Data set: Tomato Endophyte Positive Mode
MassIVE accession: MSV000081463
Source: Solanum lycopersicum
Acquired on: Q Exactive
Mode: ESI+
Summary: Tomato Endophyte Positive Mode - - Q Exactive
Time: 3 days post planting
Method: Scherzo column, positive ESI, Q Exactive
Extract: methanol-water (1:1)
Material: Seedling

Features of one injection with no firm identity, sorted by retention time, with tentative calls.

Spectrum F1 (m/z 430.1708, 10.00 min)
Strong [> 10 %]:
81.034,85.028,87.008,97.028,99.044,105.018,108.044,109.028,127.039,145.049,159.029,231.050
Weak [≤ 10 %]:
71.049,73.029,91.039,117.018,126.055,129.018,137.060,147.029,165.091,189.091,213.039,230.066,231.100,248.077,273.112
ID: Tentatively C=CCc1ccc(OC2OC(COC(=O)CC(=O)O)C(O)C(O)C2O)c(OC)c1 or a related isomer (C19H24O10, [M+NH4]+).
Peak assignments: 71.049 C4H7O+; 73.029 C3H5O2+; 81.034 C5H5O+; 85.028 C4H5O2+; 87.008 C3H3O3+; 97.028 C5H5O2+; 99.044 C5H7O2+; 105.018 C3H5O4+; 109.028 C6H5O2+; 117.018 C4H5O4+; 127.039 C6H7O3+; 129.018 C5H5O4+; 137.060 C8H9O2+; 145.049 C6H9O4+; 147.029 C5H7O5+; 159.029 C6H7O5+; 189.091 C12H13O2+; 231.050 C9H11O7+; 248.077 C9H14NO7+
Ranked candidates for C19H24O10 [M+NH4]+: C=CCc1ccc(OC2OC(COC(=O)CC(=O)O)C(O)C(O)C2O)c(OC)c1 (0.26); none of these (0.74)

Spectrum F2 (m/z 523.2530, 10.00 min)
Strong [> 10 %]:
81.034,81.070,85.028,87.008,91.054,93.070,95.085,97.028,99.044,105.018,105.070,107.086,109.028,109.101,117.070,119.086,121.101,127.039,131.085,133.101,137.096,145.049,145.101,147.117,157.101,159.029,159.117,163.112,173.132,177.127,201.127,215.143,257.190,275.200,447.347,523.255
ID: Best ion formula, uncertain: C27H39O10+. This scan alone may not settle the call.
Peak assignments: 81.034 C5H5O+; 81.070 C6H9+; 85.028 C4H5O2+; 87.008 C3H3O3+; 91.054 C7H7+; 93.070 C7H9+; 95.085 C7H11+; 97.028 C5H5O2+; 99.044 C5H7O2+; 105.018 C3H5O4+; 105.070 C8H9+; 107.086 C8H11+; 109.028 C6H5O2+; 109.101 C8H13+; 117.070 C9H9+; 119.086 C9H11+; 121.101 C9H13+; 127.039 C6H7O3+; 131.085 C10H11+; 133.101 C10H13+; 137.096 C9H13O+; 145.049 C6H9O4+; 145.101 C11H13+; 147.117 C11H15+; 157.101 C12H13+; 159.029 C6H7O5+; 159.117 C12H15+; 163.112 C11H15O+; 173.132 C13H17+; 177.127 C12H17O+; 201.127 C14H17O+; 215.143 C15H19O+; 257.190 C18H25O+; 275.200 C18H27O2+; 523.255 precursor

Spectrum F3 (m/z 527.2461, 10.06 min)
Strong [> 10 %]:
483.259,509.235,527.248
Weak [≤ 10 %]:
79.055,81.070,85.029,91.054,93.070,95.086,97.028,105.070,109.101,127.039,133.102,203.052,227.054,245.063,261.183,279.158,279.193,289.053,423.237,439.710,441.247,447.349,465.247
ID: C24H40NaO11+; most likely C24H40O11 as [M+Na]+. No structure assigned.
Peak assignments: 81.070 C6H9+; 203.052 C6H12NaO6+; 245.063 C8H14NaO7+; 261.183 C15H26NaO2+; 279.158 C16H23O4+; 279.193 C15H28NaO3+; 289.053 C9H14NaO9+; 423.237 C23H35O7+; 465.247 C23H38NaO8+; 509.235 C24H38NaO10+; 527.248 precursor
